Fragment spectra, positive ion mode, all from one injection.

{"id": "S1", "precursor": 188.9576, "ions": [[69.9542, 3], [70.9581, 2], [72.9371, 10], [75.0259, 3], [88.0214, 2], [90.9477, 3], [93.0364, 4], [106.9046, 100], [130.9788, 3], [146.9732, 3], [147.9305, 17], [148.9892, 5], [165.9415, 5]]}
Likely inorganic or metal-containing ion.

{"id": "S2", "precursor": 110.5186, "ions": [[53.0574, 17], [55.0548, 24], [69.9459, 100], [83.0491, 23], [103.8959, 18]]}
Not annotated.

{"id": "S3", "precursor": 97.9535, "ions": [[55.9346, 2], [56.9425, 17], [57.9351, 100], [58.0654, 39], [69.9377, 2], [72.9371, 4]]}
Likely inorganic or metal-containing ion.
